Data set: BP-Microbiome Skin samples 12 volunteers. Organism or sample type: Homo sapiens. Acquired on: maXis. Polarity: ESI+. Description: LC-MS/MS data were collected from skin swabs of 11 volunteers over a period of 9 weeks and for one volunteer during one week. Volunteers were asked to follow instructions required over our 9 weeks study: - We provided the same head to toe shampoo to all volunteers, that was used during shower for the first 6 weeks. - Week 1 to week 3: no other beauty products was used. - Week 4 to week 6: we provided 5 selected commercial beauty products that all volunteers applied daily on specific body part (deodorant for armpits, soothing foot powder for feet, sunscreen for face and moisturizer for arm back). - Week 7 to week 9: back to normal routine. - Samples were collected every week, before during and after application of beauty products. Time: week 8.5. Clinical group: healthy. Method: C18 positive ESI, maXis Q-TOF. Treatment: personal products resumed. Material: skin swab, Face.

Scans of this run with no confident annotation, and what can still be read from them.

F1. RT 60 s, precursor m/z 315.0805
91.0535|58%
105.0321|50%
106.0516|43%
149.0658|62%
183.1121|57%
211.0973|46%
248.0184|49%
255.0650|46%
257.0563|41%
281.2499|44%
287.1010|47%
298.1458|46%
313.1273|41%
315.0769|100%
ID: Composition C10H16N2NaO8+; not identified further. Another ion of the same compound would help confirm this.

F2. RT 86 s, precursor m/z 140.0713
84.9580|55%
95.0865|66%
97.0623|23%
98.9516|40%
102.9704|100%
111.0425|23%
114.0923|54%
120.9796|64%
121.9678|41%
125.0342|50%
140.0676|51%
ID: No confident formula. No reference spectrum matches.

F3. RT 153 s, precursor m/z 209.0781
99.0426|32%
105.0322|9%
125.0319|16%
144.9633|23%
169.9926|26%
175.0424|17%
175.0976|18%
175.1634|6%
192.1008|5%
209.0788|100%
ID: Best ion formula, uncertain: C9H14NaO4+. Another ion of the same compound would help confirm this.

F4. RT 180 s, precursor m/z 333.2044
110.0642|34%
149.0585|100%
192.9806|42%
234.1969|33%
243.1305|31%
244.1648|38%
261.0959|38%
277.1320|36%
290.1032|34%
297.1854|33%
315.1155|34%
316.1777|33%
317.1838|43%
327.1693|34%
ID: Mass differences fit NH3 to 316.1777. No confident formula. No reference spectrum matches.

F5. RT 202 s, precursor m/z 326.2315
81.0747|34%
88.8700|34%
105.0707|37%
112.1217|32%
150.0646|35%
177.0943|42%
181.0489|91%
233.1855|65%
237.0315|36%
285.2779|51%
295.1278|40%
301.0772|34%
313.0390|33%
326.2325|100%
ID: Best ion formula, uncertain: C18H32NO4+. This scan alone may not settle the call. Much of the strong signal is not assigned to this ion.

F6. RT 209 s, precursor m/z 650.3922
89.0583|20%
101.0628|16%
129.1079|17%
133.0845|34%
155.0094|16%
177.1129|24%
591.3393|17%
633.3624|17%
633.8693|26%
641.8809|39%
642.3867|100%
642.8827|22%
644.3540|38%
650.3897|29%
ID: Mass differences fit NH3 to 633.3624. By mass alone: 89.0583 C4H9O2+. Possible markers: 89.0583 (polyethylene glycol unit). No confident formula. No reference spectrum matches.

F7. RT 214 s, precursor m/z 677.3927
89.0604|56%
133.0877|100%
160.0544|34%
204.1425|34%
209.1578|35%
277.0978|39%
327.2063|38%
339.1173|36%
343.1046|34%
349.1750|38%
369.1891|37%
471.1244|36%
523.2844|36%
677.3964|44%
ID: By mass alone: 89.0604 C4H9O2+. Possible markers: 89.0604 (polyethylene glycol unit). No confident formula. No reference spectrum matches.

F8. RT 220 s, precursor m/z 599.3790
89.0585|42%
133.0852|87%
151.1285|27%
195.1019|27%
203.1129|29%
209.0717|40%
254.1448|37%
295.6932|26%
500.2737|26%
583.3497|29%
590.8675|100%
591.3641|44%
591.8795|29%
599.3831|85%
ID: By mass alone: 89.0585 C4H9O2+. Possible markers: 89.0585 (polyethylene glycol unit). No confident formula. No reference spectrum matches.

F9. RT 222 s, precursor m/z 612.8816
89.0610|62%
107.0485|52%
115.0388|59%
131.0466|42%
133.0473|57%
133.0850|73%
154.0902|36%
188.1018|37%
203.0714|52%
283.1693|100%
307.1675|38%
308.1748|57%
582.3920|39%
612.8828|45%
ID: By mass alone: 115.0388 C5H7O3+, 89.0610 C4H9O2+. Possible markers: 89.0610 (polyethylene glycol unit). No confident formula. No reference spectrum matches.

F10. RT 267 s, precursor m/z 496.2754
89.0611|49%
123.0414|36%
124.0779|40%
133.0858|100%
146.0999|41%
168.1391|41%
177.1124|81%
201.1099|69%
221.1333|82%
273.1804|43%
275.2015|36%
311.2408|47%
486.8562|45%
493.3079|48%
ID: Best ion formula, uncertain: C22H42NO11+. This spectrum alone may not be enough to confirm it. Much of the strong signal is not assigned to this ion.

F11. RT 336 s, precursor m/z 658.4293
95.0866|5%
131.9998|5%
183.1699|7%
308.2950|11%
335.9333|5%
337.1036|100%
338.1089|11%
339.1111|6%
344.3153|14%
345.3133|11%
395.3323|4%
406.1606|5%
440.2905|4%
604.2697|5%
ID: By mass alone: 95.0866 C7H11+. Candidate ion formulas, none certain: C36H61NNaO8+ (score 0.09, explains 77%). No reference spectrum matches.

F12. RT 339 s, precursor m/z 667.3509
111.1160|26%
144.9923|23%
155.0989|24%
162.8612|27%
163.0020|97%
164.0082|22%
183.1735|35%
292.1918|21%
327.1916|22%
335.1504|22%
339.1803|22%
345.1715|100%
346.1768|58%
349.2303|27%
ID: By mass alone: 111.1160 C8H15+. No confident formula. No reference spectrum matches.

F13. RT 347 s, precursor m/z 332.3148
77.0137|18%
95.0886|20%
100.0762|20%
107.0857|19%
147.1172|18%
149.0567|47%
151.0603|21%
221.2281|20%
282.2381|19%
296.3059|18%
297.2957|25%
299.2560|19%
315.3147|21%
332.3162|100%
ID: Best ion formula, uncertain: C19H42NO3+. Another ion of the same compound would help confirm this. Much of the strong signal is not assigned to this ion.

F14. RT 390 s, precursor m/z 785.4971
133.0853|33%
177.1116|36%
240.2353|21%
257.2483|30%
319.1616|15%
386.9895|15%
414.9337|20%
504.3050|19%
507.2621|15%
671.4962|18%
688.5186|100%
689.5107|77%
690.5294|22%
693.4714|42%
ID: No confident formula. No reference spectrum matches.

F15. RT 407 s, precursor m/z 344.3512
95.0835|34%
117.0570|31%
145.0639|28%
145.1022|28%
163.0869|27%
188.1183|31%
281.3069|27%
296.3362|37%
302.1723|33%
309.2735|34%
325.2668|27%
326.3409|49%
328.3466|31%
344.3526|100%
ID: Best ion formula, uncertain: C21H46NO2+. This scan alone may not settle the call. Much of the strong signal is not assigned to this ion.
